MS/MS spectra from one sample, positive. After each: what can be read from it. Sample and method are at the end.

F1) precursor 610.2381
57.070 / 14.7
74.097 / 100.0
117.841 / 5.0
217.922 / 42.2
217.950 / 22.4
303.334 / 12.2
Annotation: Low-mass fragments fit 74.097 C4H12N+, 57.070 C4H9+. RT 6.2 min.

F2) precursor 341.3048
57.034 / 31.2 "C3H5O+"
57.071 / 100.0 "C4H9+"
67.055 / 16.4 "C5H7+"
71.086 / 73.7 "C5H11+"
81.070 / 22.1 "C6H9+"
85.102 / 45.7 "C6H13+"
95.086 / 37.7 "C7H11+"
109.101 / 19.3 "C8H13+"
219.823 / 29.0
341.306 / 53.7 "C21H41O3+ precursor"
Annotation: Likely the lipid MG 18:0 (C21H42O4, [M+H-H2O]+). RT 6.3 min.

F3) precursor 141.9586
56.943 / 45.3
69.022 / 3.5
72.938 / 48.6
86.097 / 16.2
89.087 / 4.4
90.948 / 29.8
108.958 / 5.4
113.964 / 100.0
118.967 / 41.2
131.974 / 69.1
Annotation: Reads as inorganic or metal-containing ion. RT 6.3 min.

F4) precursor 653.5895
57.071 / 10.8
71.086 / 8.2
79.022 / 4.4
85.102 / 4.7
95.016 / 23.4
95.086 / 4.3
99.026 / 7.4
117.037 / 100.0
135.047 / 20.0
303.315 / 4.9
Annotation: Low-mass fragments fit 71.086 C5H11+, 57.071 C4H9+. Ranked ion formulas (unconfirmed): C41H81O3S+, score 0.32. RT 6.3 min.

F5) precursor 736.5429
57.071 / 15.9 "C4H9+"
74.097 / 100.0 "C4H12N+"
133.065 / 12.4 "C9H9O+"
402.198 / 4.0
437.145 / 3.6
439.198 / 8.9
488.568 / 3.7
495.262 / 9.0
551.334 / 7.0
607.390 / 4.4
Annotation: Tentative composition C51H71NNaO+. This scan alone may not settle the call. RT 6.4 min.

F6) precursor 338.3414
55.055 / 37.6 "C4H7+"
57.071 / 77.2 "C4H9+"
69.070 / 100.0 "C5H9+"
71.086 / 43.7 "C5H11+"
81.070 / 46.5 "C6H9+"
83.086 / 97.8 "C6H11+"
95.086 / 40.8 "C7H11+"
97.102 / 76.5 "C7H13+"
111.117 / 28.7 "C8H15+"
135.117 / 31.3 "C10H15+"
Annotation: Ion C22H44NO+, likely [M+H]+ of C22H43NO; structure open. Class: Fatty Acyls. RT 6.5 min.

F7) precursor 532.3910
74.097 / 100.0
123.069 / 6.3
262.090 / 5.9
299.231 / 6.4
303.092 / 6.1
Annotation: Tentative composition C32H55NO3P+. This scan alone may not settle the call. RT 6.5 min.

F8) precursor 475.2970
56.069 / 5.2
57.070 / 28.3 "C4H9+"
219.215 / 4.9
251.047 / 100.0 "C12H12O4P+"
293.732 / 4.5
305.915 / 4.8
307.109 / 67.6
328.245 / 4.5
363.172 / 64.7 "C20H28O4P+"
419.233 / 5.4
Annotation: Tentatively bis(2,4-ditert-butylphenyl) hydrogen phosphate, CC(C)(C)c1ccc(OP(=O)(O)Oc2ccc(C(C)(C)C)cc2C(C)(C)C)c(C(C)(C)C)c1 (C28H43O4P, [M+H]+). Class: Organic phosphoric acids and derivatives. RT 6.7 min.
Possible structures for C28H43O4P [M+H]+ (probability): bis(2,4-ditert-butylphenyl) hydrogen phosphate, CC(C)(C)c1ccc(OP(=O)(O)Oc2ccc(C(C)(C)C)cc2C(C)(C)C)c(C(C)(C)C)c1 0.57 | not listed 0.43

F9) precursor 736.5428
57.071 / 14.6 "C4H9+"
66.047 / 4.9
69.896 / 3.9
74.097 / 100.0 "C4H12N+"
439.204 / 4.7 "C31H28NaO+"
495.269 / 12.5
551.328 / 9.6 "C39H44NaO+"
Annotation: Tentative composition C51H71NNaO+. This scan alone may not settle the call. RT 6.7 min.

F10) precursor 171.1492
55.055 / 7.1 "C4H7+"
72.045 / 78.9 "C3H6NO+ (loss of C6H13N)"
83.086 / 14.9 "C6H11+ (loss of C3H8N2O)"
89.071 / 100.0 "C3H9N2O+ (loss of C6H10)"
100.112 / 19.3 "C6H14N+ (loss of C3H5NO)"
171.149 / 84.2 "C9H19N2O+ precursor"
Annotation: Ion C9H19N2O+, likely [M+H]+ of C9H18N2O; structure open. RT 7.5 min.
Possible structures for C9H18N2O [M+H]+ (probability): 3-Cyclohexyl-1,1-dimethylurea, CN(C)C(=O)NC1CCCCC1 0.28 | not listed 0.72

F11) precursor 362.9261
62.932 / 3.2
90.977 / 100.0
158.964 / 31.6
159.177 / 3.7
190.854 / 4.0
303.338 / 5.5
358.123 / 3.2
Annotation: Reads as inorganic or metal-containing ion. RT 8.1 min.

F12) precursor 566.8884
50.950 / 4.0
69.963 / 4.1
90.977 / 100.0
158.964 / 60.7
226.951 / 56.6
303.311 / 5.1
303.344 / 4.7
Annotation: Reads as inorganic or metal-containing ion. RT 8.1 min.

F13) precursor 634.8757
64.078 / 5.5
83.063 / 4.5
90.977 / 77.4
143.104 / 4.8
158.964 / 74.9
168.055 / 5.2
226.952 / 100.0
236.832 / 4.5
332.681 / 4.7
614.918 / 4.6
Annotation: Reads as inorganic or metal-containing ion. RT 8.1 min.

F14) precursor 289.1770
52.059 / 4.6
120.113 / 4.3 "C4H14N3O+"
124.087 / 100.0 "C6H10N3+"
128.034 / 4.7
166.098 / 95.9 "C8H12N3O+"
167.097 / 4.5
Annotation: Ion C14H21N6O+, likely [M+H]+ of C14H20N6O; structure open. This scan alone may not settle the call. RT 8.1 min.

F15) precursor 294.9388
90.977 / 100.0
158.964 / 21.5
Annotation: Reads as inorganic or metal-containing ion. RT 8.1 min.

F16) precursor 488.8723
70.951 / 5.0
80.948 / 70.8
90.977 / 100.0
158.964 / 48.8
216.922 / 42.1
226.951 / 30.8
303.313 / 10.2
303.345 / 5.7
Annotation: Reads as inorganic or metal-containing ion. RT 8.1 min.

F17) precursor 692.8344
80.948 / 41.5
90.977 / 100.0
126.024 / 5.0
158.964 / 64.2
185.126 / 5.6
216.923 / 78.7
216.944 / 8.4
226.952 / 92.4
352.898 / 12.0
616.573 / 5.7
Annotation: Reads as inorganic or metal-containing ion. RT 8.1 min.

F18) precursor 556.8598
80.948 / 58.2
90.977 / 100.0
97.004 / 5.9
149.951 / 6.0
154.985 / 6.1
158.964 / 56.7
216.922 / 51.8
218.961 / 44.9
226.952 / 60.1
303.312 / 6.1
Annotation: Reads as inorganic or metal-containing ion. RT 8.2 min.

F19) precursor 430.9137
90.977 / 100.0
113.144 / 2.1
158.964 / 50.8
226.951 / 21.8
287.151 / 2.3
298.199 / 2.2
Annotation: Probably not a sample metabolite as such: salt cluster ion, C6H6O12Na7+. RT 8.2 min.

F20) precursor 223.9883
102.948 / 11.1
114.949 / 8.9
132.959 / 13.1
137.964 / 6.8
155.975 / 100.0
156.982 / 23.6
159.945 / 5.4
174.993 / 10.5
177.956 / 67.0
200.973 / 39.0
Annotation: Reads as inorganic or metal-containing ion. RT 8.2 min.

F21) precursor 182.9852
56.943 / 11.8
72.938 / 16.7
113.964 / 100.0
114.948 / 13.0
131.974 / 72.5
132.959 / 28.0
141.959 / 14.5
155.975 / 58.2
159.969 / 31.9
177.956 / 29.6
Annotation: Reads as inorganic or metal-containing ion. RT 8.2 min.

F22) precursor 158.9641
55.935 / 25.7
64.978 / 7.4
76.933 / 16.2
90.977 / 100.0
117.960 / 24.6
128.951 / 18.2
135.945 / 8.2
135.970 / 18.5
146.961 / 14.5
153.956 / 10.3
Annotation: Reads as inorganic or metal-containing ion. RT 8.2 min.

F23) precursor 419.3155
57.071 / 57.2 "C4H9+"
58.074 / 3.9
71.086 / 100.0 "C5H11+"
85.102 / 51.2 "C6H13+"
149.023 / 90.7 "C8H5O3+"
229.095 / 4.7
309.935 / 4.7
314.732 / 4.6
322.820 / 4.7
Annotation: Ion C26H43O4+, likely [M+H]+ of C26H42O4; structure open. Class: Benzene and substituted derivatives. RT 8.2 min.
Possible structures for C26H42O4 [M+H]+ (probability): Diisononyl phthalate, CC(C)CCCCCCOC(=O)c1ccccc1C(=O)OCCCCCCC(C)C 0.30 | Bis(3,5,5-trimethylhexyl) phthalate, CC(CCOC(=O)c1ccccc1C(=O)OCCC(C)CC(C)(C)C)CC(C)(C)C 0.05 | bis(2,4-dimethylheptyl) benzene-1,2-dicarboxylate, CCCC(C)CC(C)COC(=O)c1ccccc1C(=O)OCC(C)CC(C)CCC 0.03 | not listed 0.62

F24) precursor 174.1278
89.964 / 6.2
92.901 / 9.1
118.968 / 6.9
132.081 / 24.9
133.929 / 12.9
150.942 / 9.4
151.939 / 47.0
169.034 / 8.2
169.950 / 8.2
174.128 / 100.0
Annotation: Ion formula C12H16N+; adduct and structure open. RT 8.2 min.

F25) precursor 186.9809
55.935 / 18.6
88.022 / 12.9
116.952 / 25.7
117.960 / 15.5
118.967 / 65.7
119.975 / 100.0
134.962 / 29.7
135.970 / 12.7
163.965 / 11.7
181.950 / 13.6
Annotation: Reads as inorganic or metal-containing ion. RT 8.2 min.

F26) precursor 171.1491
55.055 / 9.7 "C4H7+"
72.045 / 90.5 "C3H6NO+ (loss of C6H13N)"
83.086 / 27.5 "C6H11+ (loss of C3H8N2O)"
88.908 / 7.0
89.071 / 100.0 "C3H9N2O+ (loss of C6H10)"
100.113 / 3.8
116.972 / 2.7
129.935 / 2.9
147.945 / 13.9
171.149 / 77.3 "C9H19N2O+ precursor"
Annotation: [M+H]+ of C9H18N2O, probably 3-Cyclohexyl-1,1-dimethylurea, CN(C)C(=O)NC1CCCCC1. RT 8.2 min.
Possible structures for C9H18N2O [M+H]+ (probability): 3-Cyclohexyl-1,1-dimethylurea, CN(C)C(=O)NC1CCCCC1 0.71 | not listed 0.29

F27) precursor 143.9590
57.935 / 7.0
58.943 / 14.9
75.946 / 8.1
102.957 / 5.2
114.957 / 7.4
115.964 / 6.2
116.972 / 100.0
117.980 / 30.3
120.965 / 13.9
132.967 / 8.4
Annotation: Reads as inorganic or metal-containing ion. RT 8.2 min.

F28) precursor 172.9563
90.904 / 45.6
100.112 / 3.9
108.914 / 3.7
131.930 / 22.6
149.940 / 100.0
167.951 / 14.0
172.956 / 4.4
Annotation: Reads as inorganic or metal-containing ion. RT 8.2 min.

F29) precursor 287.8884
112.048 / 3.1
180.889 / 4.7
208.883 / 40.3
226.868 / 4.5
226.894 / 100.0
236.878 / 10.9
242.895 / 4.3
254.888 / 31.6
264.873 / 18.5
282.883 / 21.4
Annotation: Reads as inorganic or metal-containing ion. RT 8.2 min.

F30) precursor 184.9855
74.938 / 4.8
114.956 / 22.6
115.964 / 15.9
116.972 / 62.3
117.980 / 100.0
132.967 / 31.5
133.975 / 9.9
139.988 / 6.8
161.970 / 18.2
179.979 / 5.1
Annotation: Reads as inorganic or metal-containing ion. RT 8.3 min.

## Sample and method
Listed for the study as a whole: Botrytis cinerea, Bacillus subtilis
MS platform: Q Exactive HF
Run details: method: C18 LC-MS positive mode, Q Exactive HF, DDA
Title: Botrytis-Bacillus - Interaction
